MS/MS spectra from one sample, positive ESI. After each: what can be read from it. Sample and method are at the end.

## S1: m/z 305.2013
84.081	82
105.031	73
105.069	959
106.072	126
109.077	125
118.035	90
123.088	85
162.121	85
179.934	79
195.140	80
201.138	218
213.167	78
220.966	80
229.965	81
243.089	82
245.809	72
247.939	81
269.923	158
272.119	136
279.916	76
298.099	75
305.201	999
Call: Ion formula probably C21H25N2+. Elutes at 4.7 min.
Fragment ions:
- m/z 305.201 C21H25N2+ precursor
- m/z 201.138 C13H17N2+
- m/z 105.069 C8H9+
- m/z 84.081 C5H10N+

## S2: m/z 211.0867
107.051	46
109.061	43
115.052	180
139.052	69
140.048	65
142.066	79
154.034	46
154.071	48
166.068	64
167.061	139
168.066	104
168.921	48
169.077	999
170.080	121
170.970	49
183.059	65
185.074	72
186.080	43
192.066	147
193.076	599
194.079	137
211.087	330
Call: Ion formula C13H11N2O+; adduct and structure open. A better scan would help confirm this. Elutes at 4.8 min.

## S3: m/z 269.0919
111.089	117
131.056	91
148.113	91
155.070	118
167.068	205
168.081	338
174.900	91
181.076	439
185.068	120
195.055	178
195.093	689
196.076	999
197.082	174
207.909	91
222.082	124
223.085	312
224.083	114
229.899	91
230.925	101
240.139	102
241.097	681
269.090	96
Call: Likely formula C15H12N2O3 ([M+H]+, ion C15H13N2O3+). Elutes at 5.1 min.
Fragment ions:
- m/z 269.090 C15H13N2O3+ precursor
- m/z 241.097 C14H13N2O2+ (CO lost)
- m/z 223.085 C14H11N2O+ (CH2O2 lost)
- m/z 196.076 C13H10NO+ (C2H3NO2 lost)
- m/z 195.055 C12H7N2O+ (C3H6O2 lost)
- m/z 181.076 C12H9N2+ (C3H4O3 lost)
- m/z 168.081 C12H10N+

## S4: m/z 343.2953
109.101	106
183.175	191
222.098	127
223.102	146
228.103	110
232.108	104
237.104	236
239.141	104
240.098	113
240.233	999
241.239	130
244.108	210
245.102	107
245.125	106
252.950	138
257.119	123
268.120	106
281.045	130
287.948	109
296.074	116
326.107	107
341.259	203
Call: Ion formula probably C19H39N2O3+. Much of the strong signal is not assigned to this ion. Elutes at 5.2 min.

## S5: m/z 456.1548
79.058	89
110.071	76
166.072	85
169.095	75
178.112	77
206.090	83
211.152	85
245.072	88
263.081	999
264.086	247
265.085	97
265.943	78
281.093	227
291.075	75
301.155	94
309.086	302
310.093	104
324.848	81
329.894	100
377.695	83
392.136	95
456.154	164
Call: Likely formula C26H21N3O5 ([M+H]+, ion C26H22N3O5+). A better scan would help confirm this. Elutes at 5.4 min.
Fragment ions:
- m/z 456.154 C26H22N3O5+ precursor
- m/z 310.093 C17H14N2O4+•
- m/z 309.086 C17H13N2O4+
- m/z 291.075 C17H11N2O3+
- m/z 281.093 C16H13N2O3+
- m/z 263.081 C16H11N2O2+
- m/z 245.072 C16H9N2O+
- m/z 110.071 C5H8N3+
Possible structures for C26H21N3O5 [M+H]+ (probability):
- O=C(NC(Cc1ccccc1)C(=O)O)c1cc2c([nH]c3ccccc32)c(-c2ccc(CO)o2)n1 (in silico), p=17%
- something else, p=83%

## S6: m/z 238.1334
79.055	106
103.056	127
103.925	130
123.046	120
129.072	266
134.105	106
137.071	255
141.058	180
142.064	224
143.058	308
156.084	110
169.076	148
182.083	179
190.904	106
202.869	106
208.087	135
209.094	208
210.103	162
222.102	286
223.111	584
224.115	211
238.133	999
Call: Ion formula probably C15H16N3+. Elutes at 5.4 min.

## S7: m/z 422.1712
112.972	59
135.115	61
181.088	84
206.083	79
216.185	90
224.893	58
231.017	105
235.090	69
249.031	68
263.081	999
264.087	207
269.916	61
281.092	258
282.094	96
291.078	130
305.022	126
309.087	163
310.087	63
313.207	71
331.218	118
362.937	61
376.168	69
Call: Likely formula C23H23N3O5 ([M+H]+, ion C23H24N3O5+). Elutes at 5.5 min.
Fragment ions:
- m/z 310.087 C21H12NO2+
- m/z 309.087 C17H13N2O4+
- m/z 291.078 C17H11N2O3+
- m/z 281.092 C16H13N2O3+
- m/z 263.081 C16H11N2O2+

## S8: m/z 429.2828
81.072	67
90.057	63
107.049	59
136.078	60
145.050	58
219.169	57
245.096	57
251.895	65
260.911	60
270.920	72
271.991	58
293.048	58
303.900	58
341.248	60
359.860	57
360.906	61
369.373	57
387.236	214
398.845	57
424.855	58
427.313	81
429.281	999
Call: Precursor loses C3H6 to 387.236. Elutes at 5.6 min.

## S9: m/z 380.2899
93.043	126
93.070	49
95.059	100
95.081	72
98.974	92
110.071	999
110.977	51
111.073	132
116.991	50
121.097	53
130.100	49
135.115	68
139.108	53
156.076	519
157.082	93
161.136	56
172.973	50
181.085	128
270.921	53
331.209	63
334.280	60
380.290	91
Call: [M+H]+ of C21H37N3O3; a weak lead is His-C15:0, CCCCCCCCCCCCCCC(=O)NC(Cc1ncc[nH]1)C(=O)O or something close to it. Likely class: Carboxylic acids and derivatives. Elutes at 5.8 min.
Fragment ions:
- m/z 380.290 C21H38N3O3+ precursor
- m/z 181.085 C10H13O3+
- m/z 156.076 C6H10N3O2+
- m/z 121.097 C4H13N2O2+
- m/z 110.071 C5H8N3+
- m/z 93.070 C7H9+
Possible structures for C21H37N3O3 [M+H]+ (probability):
- His-C15:0, CCCCCCCCCCCCCCC(=O)NC(Cc1ncc[nH]1)C(=O)O, p=9%
- something else, p=91%

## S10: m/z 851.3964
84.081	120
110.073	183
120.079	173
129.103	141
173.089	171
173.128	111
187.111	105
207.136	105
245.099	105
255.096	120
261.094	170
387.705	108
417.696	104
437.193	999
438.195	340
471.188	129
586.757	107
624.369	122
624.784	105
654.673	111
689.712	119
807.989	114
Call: Fragments with one fitting formula: 129.103 C6H13N2O+, 84.081 C5H10N+. Elutes at 5.9 min.

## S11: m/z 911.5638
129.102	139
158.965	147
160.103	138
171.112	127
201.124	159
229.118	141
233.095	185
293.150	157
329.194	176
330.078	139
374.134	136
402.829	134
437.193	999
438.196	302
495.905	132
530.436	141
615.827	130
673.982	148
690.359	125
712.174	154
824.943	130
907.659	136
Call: Fragments with one fitting formula: 129.102 C6H13N2O+. Elutes at 5.9 min.

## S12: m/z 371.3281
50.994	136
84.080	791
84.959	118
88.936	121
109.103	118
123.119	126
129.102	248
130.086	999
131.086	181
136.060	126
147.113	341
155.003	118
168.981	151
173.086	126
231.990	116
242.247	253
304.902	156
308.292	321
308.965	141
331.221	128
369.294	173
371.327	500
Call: Ion formula C21H43N2O3+; adduct and structure open. Elutes at 6.0 min.

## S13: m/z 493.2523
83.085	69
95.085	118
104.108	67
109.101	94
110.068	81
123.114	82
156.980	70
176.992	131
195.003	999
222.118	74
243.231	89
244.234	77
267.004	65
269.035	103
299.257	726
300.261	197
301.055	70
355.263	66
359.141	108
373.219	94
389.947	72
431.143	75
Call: Probably LPG 15:0, C21H43O9P, as [M+Na]+. Elutes at 6.2 min.
Fragment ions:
- m/z 299.257 C18H35O3+
- m/z 243.231 C15H31O2+
- m/z 195.003 C3H9NaO6P+
- m/z 176.992 C3H7NaO5P+
- m/z 109.101 C8H13+
- m/z 95.085 C7H11+
- m/z 83.085 C6H11+

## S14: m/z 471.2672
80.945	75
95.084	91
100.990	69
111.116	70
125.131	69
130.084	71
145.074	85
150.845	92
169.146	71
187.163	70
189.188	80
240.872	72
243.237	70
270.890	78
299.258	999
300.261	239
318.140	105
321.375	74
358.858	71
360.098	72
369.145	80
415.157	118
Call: Fragments with one fitting formula: 125.131 C9H17+, 111.116 C8H15+. Elutes at 6.2 min.

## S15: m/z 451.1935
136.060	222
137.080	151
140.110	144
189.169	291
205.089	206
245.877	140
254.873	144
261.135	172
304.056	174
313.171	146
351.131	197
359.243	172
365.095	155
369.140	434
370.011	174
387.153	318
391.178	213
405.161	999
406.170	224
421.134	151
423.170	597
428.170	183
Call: Precursor loses CH3NO to 406.170. Elutes at 6.4 min.

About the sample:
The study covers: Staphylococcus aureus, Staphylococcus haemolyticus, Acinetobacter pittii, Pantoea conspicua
MS platform: maXis
Sample metadata: extract: 50% methanol; method: C18 reversed phase, positive mode, maXis Impact; material: bacterial isolate extract
Data set: Metabolome vs Metagenome Project
